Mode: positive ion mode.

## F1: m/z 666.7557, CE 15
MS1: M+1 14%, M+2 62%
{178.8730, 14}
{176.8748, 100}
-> Reads as inorganic or metal-containing ion. RT = 565 s

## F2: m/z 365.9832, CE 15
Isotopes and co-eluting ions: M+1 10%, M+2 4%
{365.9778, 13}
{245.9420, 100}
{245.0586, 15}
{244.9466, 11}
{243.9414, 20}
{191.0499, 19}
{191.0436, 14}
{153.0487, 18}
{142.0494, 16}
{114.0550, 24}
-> Reads as inorganic or metal-containing ion. This scan alone may not settle the call. RT = 583 s

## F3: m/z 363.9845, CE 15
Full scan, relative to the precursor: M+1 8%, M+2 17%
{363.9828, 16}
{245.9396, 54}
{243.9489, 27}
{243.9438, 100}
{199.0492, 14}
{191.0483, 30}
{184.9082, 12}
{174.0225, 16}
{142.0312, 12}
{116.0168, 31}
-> Unknown. RT = 585 s

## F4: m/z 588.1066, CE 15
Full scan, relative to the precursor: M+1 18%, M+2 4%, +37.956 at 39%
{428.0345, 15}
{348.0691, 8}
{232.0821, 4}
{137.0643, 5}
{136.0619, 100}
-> [M+H]+ of C17H27N5O14P2; a weak lead is CCOC1OC(COP(=O)(O)OP(=O)(O)OCC2OC(n3cnc4c(N)ncnc43)C(O)C2O)C(O)C1O or something close to it. Class: Purine nucleotides. RT = 596 s.
Structure candidates for C17H27N5O14P2 [M+H]+, most likely first: 40% CCOC1OC(COP(=O)(O)OP(=O)(O)OCC2OC(n3cnc4c(N)ncnc43)C(O)C2O)C(O)C1O; 60% not listed
Fragment ions: 136.0619: C5H6N5+

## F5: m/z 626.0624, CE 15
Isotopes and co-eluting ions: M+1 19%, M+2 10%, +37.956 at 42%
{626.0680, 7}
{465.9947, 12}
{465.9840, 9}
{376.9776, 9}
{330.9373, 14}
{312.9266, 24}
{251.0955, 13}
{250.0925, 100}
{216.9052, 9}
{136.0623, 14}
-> Ion formula probably C17H27KN5O14P2+. Another ion of the same compound would help confirm this. RT = 597 s.
Fragment ions: 626.0680: precursor; 250.0925: C9H16NO7+; 136.0623: C5H6N5+

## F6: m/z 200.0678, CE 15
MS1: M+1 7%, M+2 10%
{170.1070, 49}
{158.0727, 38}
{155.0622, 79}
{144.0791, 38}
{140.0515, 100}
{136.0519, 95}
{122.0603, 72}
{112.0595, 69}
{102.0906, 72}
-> Composition C7H15KNO3+; not identified further. Another ion of the same compound would help confirm this. Some main peaks are unassigned, so the spectrum may be mixed. RT = 597 s

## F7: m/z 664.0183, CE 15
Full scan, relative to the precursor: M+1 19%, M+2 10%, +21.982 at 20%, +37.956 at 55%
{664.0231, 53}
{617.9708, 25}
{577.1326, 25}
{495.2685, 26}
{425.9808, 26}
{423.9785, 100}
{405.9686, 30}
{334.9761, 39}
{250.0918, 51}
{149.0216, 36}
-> Reads as inorganic or metal-containing ion. This scan alone may not settle the call. RT = 602 s

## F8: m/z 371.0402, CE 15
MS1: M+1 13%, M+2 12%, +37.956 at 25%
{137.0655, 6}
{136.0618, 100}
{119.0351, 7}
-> Fragments with one fitting formula: 136.0618 C5H6N5+, 119.0351 C5H3N4+. Possible markers: 136.0618 (protonated adenine). RT = 614 s

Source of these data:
Acquired on: Waters SYNAPT G2-S
